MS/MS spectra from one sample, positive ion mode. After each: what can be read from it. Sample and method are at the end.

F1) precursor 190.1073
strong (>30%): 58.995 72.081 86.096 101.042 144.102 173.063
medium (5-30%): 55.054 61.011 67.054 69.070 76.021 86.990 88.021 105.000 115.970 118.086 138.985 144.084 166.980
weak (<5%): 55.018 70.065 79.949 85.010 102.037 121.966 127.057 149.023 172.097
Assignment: The ion is C8H16NO4+. Elutes at 3.7 min.

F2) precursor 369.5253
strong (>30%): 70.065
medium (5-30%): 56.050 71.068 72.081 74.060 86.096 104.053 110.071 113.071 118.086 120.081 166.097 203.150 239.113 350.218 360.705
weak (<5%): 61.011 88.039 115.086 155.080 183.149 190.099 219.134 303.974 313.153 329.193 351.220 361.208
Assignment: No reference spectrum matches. No formula scored well. Fragments with one fitting formula: 166.097 C8H12N3O+, 120.081 C8H10N+, 118.086 C5H12NO2+, 113.071 C5H9N2O+, 110.071 C5H8N3+, 86.096 C5H12N+, 74.060 C3H8NO+, 72.081 C4H10N+, 70.065 C4H8N+, 56.050 C3H6N+. Elutes at 3.7 min.

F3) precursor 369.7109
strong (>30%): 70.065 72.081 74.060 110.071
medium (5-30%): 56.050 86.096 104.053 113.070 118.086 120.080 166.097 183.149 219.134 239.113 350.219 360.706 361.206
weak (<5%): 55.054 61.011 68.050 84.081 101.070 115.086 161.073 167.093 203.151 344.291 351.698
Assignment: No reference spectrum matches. No formula scored well. Fragments with one fitting formula: 166.097 C8H12N3O+, 120.080 C8H10N+, 118.086 C5H12NO2+, 113.070 C5H9N2O+, 110.071 C5H8N3+, 86.096 C5H12N+, 74.060 C3H8NO+, 72.081 C4H10N+, 70.065 C4H8N+, 56.050 C3H6N+. Elutes at 3.7 min.

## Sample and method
Species: Mus musculus
Acquired on: Q Exactive
Data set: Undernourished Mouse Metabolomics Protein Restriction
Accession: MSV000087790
